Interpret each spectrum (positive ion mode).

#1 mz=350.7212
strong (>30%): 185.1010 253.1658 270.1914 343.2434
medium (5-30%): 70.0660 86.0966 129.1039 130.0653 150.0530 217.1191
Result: Low-mass fragments fit 130.0653 C9H8N+, 86.0966 C5H12N+, 70.0660 C4H8N+. Often a marker: 130.0653 (indole methylene), 86.0966 (leucine or isoleucine immonium), 70.0660 (proline immonium); isomers are possible. tR 192 s.

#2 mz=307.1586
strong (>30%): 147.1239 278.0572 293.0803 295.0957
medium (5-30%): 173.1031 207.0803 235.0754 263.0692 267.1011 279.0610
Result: Reads as metal adduct ion. Confidence 0.56. tR 194 s.

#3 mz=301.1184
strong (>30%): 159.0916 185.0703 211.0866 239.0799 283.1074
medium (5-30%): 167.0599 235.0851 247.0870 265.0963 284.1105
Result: Tentatively 3,4,5-trihydroxy-1-(9H-pyrido[3,4-b]indol-1-yl)pentan-1-one, O=C(CC(O)C(O)CO)c1nccc2c1[nH]c1ccccc12 (C16H16N2O4, [M+H]+). Class: Harmala alkaloids. Confidence 0.51. tR 192 s.
Candidates for C16H16N2O4 [M+H]+, with the chance of each: 51% 3,4,5-trihydroxy-1-(9H-pyrido[3,4-b]indol-1-yl)pentan-1-one, O=C(CC(O)C(O)CO)c1nccc2c1[nH]c1ccccc12 | 49% other
Peak formulas, by exact mass: 159.0916 C10H11N2+ | 167.0599 C11H7N2+ | 185.0703 C11H9N2O+ | 211.0866 C13H11N2O+ | 235.0851 C15H11N2O+ | 239.0799 C14H11N2O2+ | 247.0870 C16H11N2O+ | 265.0963 C16H13N2O2+ | 283.1074 C16H15N2O3+

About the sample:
Source given for the study: food metagenome
Instrument: maXis
Study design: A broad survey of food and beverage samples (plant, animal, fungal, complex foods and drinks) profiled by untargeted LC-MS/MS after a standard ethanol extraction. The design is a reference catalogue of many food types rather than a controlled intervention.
Sample: method: C18 reverse phase UHPLC, ESI positive, Bruker maXis impact HD; setting: liquid; material: beverage; food category: beverage_alcoholic; extract: ethanol-water (9:1)
Title: GFOP - Food - Beverage - Data set 1
Accession: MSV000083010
